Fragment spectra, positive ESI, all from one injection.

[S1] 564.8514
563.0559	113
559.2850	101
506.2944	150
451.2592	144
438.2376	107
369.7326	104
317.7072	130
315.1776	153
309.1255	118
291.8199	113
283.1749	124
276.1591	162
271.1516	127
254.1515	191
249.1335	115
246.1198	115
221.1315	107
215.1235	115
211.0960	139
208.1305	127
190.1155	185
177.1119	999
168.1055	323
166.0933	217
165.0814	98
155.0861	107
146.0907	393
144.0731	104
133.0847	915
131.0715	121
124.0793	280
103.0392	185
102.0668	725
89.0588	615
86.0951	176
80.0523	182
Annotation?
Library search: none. Formula: undetermined. Small ions: 103.0392 C4H7O3+, 89.0588 C4H9O2+. Retention 4.1 min.

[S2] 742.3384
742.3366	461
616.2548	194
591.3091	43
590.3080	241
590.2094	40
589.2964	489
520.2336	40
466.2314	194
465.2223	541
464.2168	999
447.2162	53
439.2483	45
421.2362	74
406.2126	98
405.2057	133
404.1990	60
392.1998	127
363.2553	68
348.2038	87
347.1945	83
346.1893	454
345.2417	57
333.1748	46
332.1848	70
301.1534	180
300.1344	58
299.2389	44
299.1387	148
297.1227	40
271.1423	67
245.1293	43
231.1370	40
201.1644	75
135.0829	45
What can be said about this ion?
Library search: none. Candidate ion formulas, none certain: C34H52N3O15+, score 0.08. Retention 4.6 min.

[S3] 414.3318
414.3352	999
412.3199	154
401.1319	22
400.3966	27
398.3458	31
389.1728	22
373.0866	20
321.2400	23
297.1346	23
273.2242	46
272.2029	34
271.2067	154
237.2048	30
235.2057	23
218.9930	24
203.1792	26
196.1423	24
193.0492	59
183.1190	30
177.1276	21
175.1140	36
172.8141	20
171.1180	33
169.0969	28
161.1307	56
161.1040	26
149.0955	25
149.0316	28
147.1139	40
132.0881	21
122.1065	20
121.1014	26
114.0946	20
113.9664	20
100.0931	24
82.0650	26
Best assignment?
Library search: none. Formula: undetermined. Small ions: 149.0955 C10H13O+, 121.1014 C9H13+, 82.0650 C5H8N+. Retention 4.8 min.

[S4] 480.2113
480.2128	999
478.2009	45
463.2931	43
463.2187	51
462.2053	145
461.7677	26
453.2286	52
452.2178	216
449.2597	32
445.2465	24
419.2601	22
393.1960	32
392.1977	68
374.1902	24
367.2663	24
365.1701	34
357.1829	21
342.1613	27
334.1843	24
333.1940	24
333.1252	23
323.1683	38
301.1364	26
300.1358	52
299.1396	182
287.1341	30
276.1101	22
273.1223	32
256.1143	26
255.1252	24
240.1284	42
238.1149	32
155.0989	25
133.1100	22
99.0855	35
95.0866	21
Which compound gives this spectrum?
Tentative composition C26H30N3O6+. This scan alone may not settle the call. Confidence 0.77. Retention 4.8 min.
Assigned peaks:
  480.2128 precursor
  452.2178 C25H30N3O5+ (CO lost)
  392.1977 C25H28O4+•
  365.1701 C18H25N2O6+ (C8H5N lost)
  357.1829 C25H25O2+ (CH5N3O4 lost)
  342.1613 C24H22O2+•
  333.1940 C22H25N2O+ (C4H5NO5 lost)
  333.1252 C25H17O+ (CH13N3O5 lost)
  300.1358 C21H18NO+ (C5H12N2O5 lost)
  299.1396 C20H17N3+•
  287.1341 C13H21NO6+•
  276.1101 C14H16N2O4+•
  273.1223 C15H17N2O3+
  255.1252 C16H17NO2+•

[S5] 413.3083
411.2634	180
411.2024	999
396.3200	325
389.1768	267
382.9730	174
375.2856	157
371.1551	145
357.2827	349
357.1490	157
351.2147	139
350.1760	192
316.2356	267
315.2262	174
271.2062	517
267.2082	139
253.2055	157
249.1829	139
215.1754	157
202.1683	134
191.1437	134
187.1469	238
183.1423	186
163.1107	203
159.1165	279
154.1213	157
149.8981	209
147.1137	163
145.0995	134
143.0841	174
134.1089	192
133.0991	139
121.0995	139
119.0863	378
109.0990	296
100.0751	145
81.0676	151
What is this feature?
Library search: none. Formula: undetermined. Small ions: 159.1165 C12H15+, 143.0841 C11H11+. Retention 5.3 min.

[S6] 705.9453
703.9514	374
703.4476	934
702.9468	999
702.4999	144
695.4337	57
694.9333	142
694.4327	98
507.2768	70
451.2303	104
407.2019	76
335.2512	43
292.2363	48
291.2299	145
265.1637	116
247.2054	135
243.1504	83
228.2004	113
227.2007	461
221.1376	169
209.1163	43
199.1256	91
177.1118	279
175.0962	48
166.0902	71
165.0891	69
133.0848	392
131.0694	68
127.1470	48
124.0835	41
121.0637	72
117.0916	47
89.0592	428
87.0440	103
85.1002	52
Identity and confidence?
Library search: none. Formula: undetermined. Small ions: 89.0592 C4H9O2+, 87.0440 C4H7O2+, 85.1002 C6H13+. Retention 6.2 min.

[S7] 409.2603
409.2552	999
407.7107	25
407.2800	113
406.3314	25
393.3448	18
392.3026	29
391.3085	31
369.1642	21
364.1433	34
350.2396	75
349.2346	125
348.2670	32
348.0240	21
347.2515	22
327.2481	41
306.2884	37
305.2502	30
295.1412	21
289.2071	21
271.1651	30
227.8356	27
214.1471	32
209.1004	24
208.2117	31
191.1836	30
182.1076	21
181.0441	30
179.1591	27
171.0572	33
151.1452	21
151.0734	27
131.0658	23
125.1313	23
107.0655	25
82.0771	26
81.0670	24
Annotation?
Tentative composition C23H37O6+. This scan alone may not settle the call. Retention 6.7 min.

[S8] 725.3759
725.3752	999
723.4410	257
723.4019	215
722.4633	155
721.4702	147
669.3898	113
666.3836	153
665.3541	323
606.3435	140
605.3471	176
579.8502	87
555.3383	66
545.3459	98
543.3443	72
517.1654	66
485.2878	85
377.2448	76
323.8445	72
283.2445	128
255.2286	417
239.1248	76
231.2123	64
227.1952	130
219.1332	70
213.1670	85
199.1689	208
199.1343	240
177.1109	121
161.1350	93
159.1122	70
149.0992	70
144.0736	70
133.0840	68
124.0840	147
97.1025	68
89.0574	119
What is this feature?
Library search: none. Formula: undetermined. Losses from the precursor: C2H4O2 to 665.3541. Small ions: 159.1122 C7H15N2O2+. Retention 6.8 min.

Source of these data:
Source: Homo sapiens
Acquired on: maXis impact HD
Preparation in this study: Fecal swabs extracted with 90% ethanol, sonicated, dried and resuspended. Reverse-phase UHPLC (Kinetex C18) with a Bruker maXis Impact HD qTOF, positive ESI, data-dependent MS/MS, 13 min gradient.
Material: stool (fecal swab)
Extract: 90% ethanol-water
Method: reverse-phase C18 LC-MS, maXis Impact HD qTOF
Data set: American Gut Phase 1 - Metabolomics
